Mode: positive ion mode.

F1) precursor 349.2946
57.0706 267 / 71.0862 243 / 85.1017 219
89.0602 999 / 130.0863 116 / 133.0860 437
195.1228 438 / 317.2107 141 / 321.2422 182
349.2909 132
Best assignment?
Tentatively 2-[2-[2-(2-undecoxyethoxy)ethoxy]ethoxy]ethanol, CCCCCCCCCCCOCCOCCOCCOCCO or a related isomer (C19H40O5, [M+H]+). Class: Organooxygen compounds. Eluted at 631 s.
Peak formulas, by exact mass: 57.0706 C4H9+ | 71.0862 C5H11+ | 85.1017 C6H13+ | 195.1228 C8H19O5+
Chance of each structure for C19H40O5 [M+H]+: 2-[2-[2-(2-undecoxyethoxy)ethoxy]ethoxy]ethanol, CCCCCCCCCCCOCCOCCOCCOCCO 68% | not listed 32%

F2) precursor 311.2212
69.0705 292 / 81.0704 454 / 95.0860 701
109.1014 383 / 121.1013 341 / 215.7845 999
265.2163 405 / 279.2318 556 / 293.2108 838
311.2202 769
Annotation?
Precursor loses H2O to 293.2108, CH2O2 to 265.2163. Low-mass fragments fit 121.1013 C9H13+, 109.1014 C8H13+, 95.0860 C7H11+, 81.0704 C6H9+. Eluted at 639 s.

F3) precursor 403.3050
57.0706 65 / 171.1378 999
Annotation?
Likely formula C22H42O6 ([M+H]+, ion C22H43O6+). Eluted at 670 s.
Peak formulas, by exact mass: 57.0706 C4H9+ | 171.1378 C10H19O2+
Chance of each structure for C22H42O6 [M+H]+: Triethylene glycol bis(2-ethylhexanoate), CCCCC(CC)C(=O)OCCOCCOCCOC(=O)C(CC)CCCC 24% | Span 40, CCCCCCCCCCCCCCCC(=O)OCC(O)C1OCC(O)C1O 8% | CCCCC(CC)C(=O)OC(C)OCCOC(C)OC(=O)C(CC)CCCC 4% | not listed 64%

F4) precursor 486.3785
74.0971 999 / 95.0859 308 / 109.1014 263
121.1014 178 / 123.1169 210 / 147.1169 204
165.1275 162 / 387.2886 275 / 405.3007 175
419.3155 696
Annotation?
Ion formula probably C27H52NO6+. Eluted at 679 s.
Peak formulas, by exact mass: 74.0971 C4H12N+ | 95.0859 C7H11+ | 109.1014 C8H13+ | 121.1014 C9H13+ | 123.1169 C9H15+ | 147.1169 C11H15+ | 165.1275 C11H17O+ | 405.3007 C25H41O4+ | 419.3155 C26H43O4+

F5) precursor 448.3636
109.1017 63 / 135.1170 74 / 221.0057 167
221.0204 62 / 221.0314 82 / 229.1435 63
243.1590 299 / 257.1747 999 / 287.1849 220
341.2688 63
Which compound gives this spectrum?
Ion formula probably C24H50NO6+. Another ion of the same compound would help confirm this. Much of the strong signal is not assigned to this ion. Eluted at 686 s.

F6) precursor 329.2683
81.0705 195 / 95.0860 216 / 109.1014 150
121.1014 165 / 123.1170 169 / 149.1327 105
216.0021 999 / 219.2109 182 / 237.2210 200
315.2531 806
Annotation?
Likely formula C19H36O4 ([M+H]+, ion C19H37O4+). Eluted at 690 s.
Peak formulas, by exact mass: 81.0705 C6H9+ | 95.0860 C7H11+ | 109.1014 C8H13+ | 121.1014 C9H13+ | 123.1170 C9H15+ | 149.1327 C11H17+ | 219.2109 C16H27+ | 237.2210 C16H29O+ | 315.2531 C18H35O4+

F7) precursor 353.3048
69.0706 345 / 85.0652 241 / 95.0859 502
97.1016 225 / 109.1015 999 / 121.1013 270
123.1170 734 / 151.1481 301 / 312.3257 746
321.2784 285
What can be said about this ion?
Likely formula C22H40O3 ([M+H]+, ion C22H41O3+). Eluted at 690 s.
Peak formulas, by exact mass: 69.0706 C5H9+ | 85.0652 C5H9O+ | 95.0859 C7H11+ | 97.1016 C7H13+ | 109.1015 C8H13+ | 121.1013 C9H13+ | 123.1170 C9H15+ | 151.1481 C11H19+ | 321.2784 C21H37O2+

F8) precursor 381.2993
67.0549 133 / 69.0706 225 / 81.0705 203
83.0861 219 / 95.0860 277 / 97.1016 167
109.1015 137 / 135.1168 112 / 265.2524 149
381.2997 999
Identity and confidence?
Ion formula probably C23H41O4+. Eluted at 690 s.
Peak formulas, by exact mass: 67.0549 C5H7+ | 69.0706 C5H9+ | 81.0705 C6H9+ | 83.0861 C6H11+ | 95.0860 C7H11+ | 97.1016 C7H13+ | 109.1015 C8H13+ | 135.1168 C10H15+ | 265.2524 C18H33O+ | 381.2997 C23H41O4+ (precursor)

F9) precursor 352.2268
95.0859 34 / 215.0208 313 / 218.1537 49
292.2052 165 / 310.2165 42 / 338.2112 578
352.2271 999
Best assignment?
Ion formula probably C23H30NO2+. Eluted at 693 s.
Peak formulas, by exact mass: 95.0859 C7H11+ | 218.1537 C14H20NO+ | 310.2165 C21H28NO+ | 338.2112 C22H28NO2+ | 352.2271 C23H30NO2+ (precursor)
Chance of each structure for C23H29NO2 [M+H]+: methyl 4,5-dicyclohexylquinoline-2-carboxylate, COC(=O)c1cc(C2CCCCC2)c2c(C3CCCCC3)cccc2n1 17% | methyl 4,8-dicyclohexylquinoline-2-carboxylate, COC(=O)c1cc(C2CCCCC2)c2cccc(C3CCCCC3)c2n1 5% | not listed 78%

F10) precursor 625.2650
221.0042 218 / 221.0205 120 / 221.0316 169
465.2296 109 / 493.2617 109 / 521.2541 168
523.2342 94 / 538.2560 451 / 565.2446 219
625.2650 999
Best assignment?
Ion formula probably C35H37N4O7+. Eluted at 702 s.
Peak formulas, by exact mass: 221.0205 C9H5N2O5+ | 221.0316 C8H5N4O4+ | 465.2296 C29H29N4O2+ | 493.2617 C31H33N4O2+ | 523.2342 C31H31N4O4+ | 565.2446 C33H33N4O5+ | 625.2650 C35H37N4O7+ (precursor)

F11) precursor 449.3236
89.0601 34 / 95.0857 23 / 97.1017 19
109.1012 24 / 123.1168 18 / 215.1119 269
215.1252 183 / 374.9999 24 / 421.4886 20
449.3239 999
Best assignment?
The ion is C25H46NaO5+. Another ion of the same compound would help confirm this. Eluted at 716 s.

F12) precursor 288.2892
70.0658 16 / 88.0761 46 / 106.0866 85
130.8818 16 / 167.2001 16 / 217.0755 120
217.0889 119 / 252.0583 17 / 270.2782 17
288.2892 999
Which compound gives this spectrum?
Ion formula probably C17H38NO2+. Eluted at 720 s.

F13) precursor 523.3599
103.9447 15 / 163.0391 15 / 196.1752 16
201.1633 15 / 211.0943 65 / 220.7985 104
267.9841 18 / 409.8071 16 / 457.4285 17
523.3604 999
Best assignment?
The ion is C28H52NaO7+. Another ion of the same compound would help confirm this. Eluted at 724 s.

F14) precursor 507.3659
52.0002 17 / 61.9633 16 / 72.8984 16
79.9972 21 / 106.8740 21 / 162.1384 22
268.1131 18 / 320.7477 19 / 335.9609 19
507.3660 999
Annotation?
Ion formula probably C28H52NaO6+. Another ion of the same compound would help confirm this. Eluted at 733 s.

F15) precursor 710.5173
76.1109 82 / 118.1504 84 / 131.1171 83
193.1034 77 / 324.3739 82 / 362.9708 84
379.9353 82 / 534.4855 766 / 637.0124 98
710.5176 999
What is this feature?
[M+Na]+ of C38H73NO9; probably alpha-glucuronyl ceramide, CCCCCCCCCCCCCCCC(O)C(COC1OC(C(=O)O)C(O)C(O)C1O)NC(=O)CCCCCCCCCCCCC or a near isomer. Class: Sphingolipids. Another ion of the same compound would help confirm this. Eluted at 769 s.
Peak formulas, by exact mass: 534.4855 C32H65NNaO3+ | 710.5176 C38H73NNaO9+ (precursor)

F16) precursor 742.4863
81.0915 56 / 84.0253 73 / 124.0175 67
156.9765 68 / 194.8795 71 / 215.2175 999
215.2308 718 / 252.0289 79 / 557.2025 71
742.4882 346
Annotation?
Ion formula probably C38H73KNO10+. Another ion of the same compound would help confirm this. Much of the strong signal is not assigned to this ion. Eluted at 791 s.

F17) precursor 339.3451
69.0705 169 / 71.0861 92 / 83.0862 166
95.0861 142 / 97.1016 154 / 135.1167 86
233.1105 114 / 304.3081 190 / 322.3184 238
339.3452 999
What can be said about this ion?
The ion is C22H44NO+. Class: Fatty Acyls. What was isolated is the M+1 isotope of that ion. Eluted at 811 s.

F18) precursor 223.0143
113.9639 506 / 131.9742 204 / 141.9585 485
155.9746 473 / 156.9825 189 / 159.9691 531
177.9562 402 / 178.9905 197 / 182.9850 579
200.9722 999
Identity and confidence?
Reads as inorganic or metal-containing ion. Eluted at 853 s.

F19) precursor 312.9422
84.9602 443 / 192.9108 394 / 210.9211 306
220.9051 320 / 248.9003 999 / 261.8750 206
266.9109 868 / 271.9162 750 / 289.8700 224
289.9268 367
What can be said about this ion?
Reads as inorganic or metal-containing ion. Eluted at 855 s.

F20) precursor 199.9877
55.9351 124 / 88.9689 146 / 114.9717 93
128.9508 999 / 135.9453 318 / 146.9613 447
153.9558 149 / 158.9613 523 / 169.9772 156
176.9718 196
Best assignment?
Reads as inorganic or metal-containing ion. Eluted at 855 s.

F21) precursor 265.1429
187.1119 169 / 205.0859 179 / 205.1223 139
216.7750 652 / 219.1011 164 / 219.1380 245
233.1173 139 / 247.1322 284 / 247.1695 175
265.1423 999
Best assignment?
Likely formula C15H20O4 ([M+H]+, ion C15H21O4+). Eluted at 878 s.
Peak formulas, by exact mass: 187.1119 C13H15O+ | 205.0859 C12H13O3+ | 205.1223 C13H17O2+ | 219.1011 C13H15O3+ | 219.1380 C14H19O2+ | 233.1173 C14H17O3+ | 265.1423 C15H21O4+ (precursor)

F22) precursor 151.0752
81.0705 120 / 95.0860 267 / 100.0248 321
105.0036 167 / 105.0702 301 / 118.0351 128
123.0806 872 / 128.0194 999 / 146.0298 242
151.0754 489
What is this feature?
The ion is C9H11O2+. Eluted at 880 s.

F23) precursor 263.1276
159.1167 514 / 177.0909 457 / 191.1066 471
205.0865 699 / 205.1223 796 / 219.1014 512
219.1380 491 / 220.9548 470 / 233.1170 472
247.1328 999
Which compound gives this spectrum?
The ion is C15H19O4+. Eluted at 887 s.
Peak formulas, by exact mass: 159.1167 C12H15+ | 177.0909 C11H13O2+ | 191.1066 C12H15O2+ | 205.0865 C12H13O3+ | 205.1223 C13H17O2+ | 219.1014 C13H15O3+ | 219.1380 C14H19O2+ | 233.1170 C14H17O3+

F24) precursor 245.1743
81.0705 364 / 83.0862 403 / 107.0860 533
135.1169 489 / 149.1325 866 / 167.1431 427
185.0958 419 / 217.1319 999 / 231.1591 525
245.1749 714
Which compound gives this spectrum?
Likely formula C13H24O4 ([M+H]+, ion C13H25O4+). Eluted at 887 s.
Peak formulas, by exact mass: 81.0705 C6H9+ | 83.0862 C6H11+ | 107.0860 C8H11+ | 135.1169 C10H15+ | 149.1325 C11H17+ | 167.1431 C11H19O+ | 231.1591 C12H23O4+ | 245.1749 C13H25O4+ (precursor)
Chance of each structure for C13H24O4 [M+H]+: Brassylic acid, O=C(O)CCCCCCCCCCCC(=O)O 20% | 12-methoxy-12-oxododecanoic acid, COC(=O)CCCCCCCCCCC(=O)O 16% | not listed 64%

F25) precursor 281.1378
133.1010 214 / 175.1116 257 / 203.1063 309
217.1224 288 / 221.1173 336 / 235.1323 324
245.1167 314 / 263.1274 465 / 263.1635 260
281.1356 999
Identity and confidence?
Precursor loses H2O to 263.1274, 2 H2O to 245.1167, CH2O2 to 235.1323, C2H4O2 to 221.1173. Low-mass fragments fit 133.1010 C10H13+. Eluted at 888 s.

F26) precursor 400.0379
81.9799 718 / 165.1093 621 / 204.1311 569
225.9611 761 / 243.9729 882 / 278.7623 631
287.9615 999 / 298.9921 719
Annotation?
Reads as inorganic or metal-containing ion. Eluted at 892 s.

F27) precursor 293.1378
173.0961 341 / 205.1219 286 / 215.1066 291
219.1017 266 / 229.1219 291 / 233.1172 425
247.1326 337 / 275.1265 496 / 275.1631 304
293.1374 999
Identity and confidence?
The ion is C16H21O5+. Eluted at 907 s.
Peak formulas, by exact mass: 173.0961 C12H13O+ | 205.1219 C13H17O2+ | 215.1066 C14H15O2+ | 219.1017 C13H15O3+ | 229.1219 C15H17O2+ | 233.1172 C14H17O3+ | 247.1326 C15H19O3+ | 293.1374 C16H21O5+ (precursor)

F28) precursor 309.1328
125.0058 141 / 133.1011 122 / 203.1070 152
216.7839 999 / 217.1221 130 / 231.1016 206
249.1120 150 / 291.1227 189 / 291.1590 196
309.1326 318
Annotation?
Ion formula probably C16H21O6+. Eluted at 907 s.
Peak formulas, by exact mass: 133.1011 C10H13+ | 203.1070 C13H15O2+ | 217.1221 C14H17O2+ | 231.1016 C14H15O3+ | 249.1120 C14H17O4+ | 291.1227 C16H19O5+ | 309.1326 C16H21O6+ (precursor)
Chance of each structure for C16H20O6 [M+H]+: 4-[4-(2,6-dioxooxan-4-yl)cyclohexyl]oxane-2,6-dione, O=C1CC(C2CCC(C3CC(=O)OC(=O)C3)CC2)CC(=O)O1 15% | not listed 85%

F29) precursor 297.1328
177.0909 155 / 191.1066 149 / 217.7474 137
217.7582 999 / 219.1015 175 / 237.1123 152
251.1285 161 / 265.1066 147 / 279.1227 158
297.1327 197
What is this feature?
The ion is C15H21O6+. Eluted at 907 s.
Peak formulas, by exact mass: 177.0909 C11H13O2+ | 191.1066 C12H15O2+ | 219.1015 C13H15O3+ | 237.1123 C13H17O4+ | 251.1285 C14H19O4+ | 265.1066 C14H17O5+ | 279.1227 C15H19O5+ | 297.1327 C15H21O6+ (precursor)
Chance of each structure for C15H20O6 [M+H]+: Cyclocalopin A, CC1=CCC2(C(O)C1=O)C1C(C)COC(=O)C1OC2(C)O 19% | not listed 81%

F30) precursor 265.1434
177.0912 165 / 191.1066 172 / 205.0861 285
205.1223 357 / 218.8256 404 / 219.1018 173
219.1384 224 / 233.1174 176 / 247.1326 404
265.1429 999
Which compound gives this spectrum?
Likely formula C15H20O4 ([M+H]+, ion C15H21O4+). Eluted at 908 s.
Peak formulas, by exact mass: 177.0912 C11H13O2+ | 191.1066 C12H15O2+ | 205.0861 C12H13O3+ | 205.1223 C13H17O2+ | 219.1018 C13H15O3+ | 219.1384 C14H19O2+ | 233.1174 C14H17O3+ | 247.1326 C15H19O3+ | 265.1429 C15H21O4+ (precursor)
Chance of each structure for C15H22O5 [M+H-H2O]+: artemisinin, CC1CCC2C(C)C(=O)OC3OC4(C)CCC1C32OO4 12% | not listed 88%

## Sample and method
Source given for the study: environmental samples
Sample: extract: PPL solid-phase extraction; method: laboratory 8; material: algae extract 5% in marine DOM
Dataset: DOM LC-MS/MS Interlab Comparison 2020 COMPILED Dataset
